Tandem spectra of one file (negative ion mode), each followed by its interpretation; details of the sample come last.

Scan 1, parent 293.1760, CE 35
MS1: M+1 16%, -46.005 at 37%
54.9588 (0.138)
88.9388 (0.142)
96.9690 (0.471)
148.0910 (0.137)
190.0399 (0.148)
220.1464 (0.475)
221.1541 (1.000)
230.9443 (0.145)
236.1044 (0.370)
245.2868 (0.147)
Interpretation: Ion formula C17H25O4-; adduct and structure open. A better scan would help confirm this. Confidence 0.98. RT 9.3 min.
Peaks:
220.1464: C14H20O2-•
221.1541: C14H21O2- (C3H4O2 lost)
236.1044: C13H16O4-•

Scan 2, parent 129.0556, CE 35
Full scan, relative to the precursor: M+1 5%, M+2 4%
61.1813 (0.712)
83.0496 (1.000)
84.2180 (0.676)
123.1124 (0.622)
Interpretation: Ion formula C6H9O3-; adduct and structure open. A better scan would help confirm this. Much of the strong signal is not assigned to this ion. RT 9.3 min.

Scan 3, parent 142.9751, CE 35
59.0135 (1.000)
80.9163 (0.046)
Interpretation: Ion formula probably C2H4ClO5-. Another ion of the same compound would help confirm this. Confidence 0.57. The spectrum may be mixed. RT 9.3 min.

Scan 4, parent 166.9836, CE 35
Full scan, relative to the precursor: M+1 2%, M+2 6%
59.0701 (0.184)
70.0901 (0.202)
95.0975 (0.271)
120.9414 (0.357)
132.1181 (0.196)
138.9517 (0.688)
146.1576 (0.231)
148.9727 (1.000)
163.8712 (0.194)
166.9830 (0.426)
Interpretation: Mass differences fit H2O to 148.9727, C2H4 to 138.9517, C2H6O to 120.9414. RT 9.3 min.

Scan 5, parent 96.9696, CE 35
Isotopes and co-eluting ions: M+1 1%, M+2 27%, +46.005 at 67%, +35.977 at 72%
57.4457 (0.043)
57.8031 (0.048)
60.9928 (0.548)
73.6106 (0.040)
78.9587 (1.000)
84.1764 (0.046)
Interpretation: CH2ClO3-; most likely CH3ClO3 as [M-H]-. No structure assigned. A better scan would help confirm this. Confidence 0.80. RT 9.4 min.
Peaks:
60.9928: CHO3- (HCl lost)
78.9587: CClO2- (H2O lost)
Possible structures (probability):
0.28 chloromethanetriol, OC(O)(O)Cl as [M-H]-
0.05 Carbonic acid, O=C(O)O as [M+Cl]-
0.67 something else

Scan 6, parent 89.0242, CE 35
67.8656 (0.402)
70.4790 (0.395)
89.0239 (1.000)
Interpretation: Ion formula C3H5O3-; adduct and structure open. A better scan would help confirm this. RT 9.3 min.

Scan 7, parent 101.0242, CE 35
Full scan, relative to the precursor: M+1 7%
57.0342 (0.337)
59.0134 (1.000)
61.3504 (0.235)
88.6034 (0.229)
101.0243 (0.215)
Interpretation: Ion formula C4H5O3-; adduct and structure open. Confidence 1.00. RT 9.3 min.
Peaks:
57.0342: C3H5O- (CO2 lost)
59.0134: C2H3O2- (C2H2O lost)
101.0243: C4H5O3- precursor

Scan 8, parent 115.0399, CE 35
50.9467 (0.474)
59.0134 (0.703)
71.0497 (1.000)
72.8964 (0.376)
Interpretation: Ion formula probably C5H7O3-. Confidence 0.89. The spectrum may be mixed. RT 9.3 min.
Peaks:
59.0134: C2H3O2- (C3H4O lost)
71.0497: C4H7O- (CO2 lost)
Possible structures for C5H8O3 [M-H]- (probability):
0.25 5-oxopentanoate, O=CCCCC(=O)O
0.04 4-hydroxypent-2-enoic acid, CC(O)C=CC(=O)O
0.71 something else

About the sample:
Organism: Vibrio cholerae
Mass spectrometer: Thermo Fusion Orbitrap
Material: bacterial cells
Genotype: wild type
Strain: N16961 background
Method: hilic neg
Sample: sample source: Bacterial origin
Data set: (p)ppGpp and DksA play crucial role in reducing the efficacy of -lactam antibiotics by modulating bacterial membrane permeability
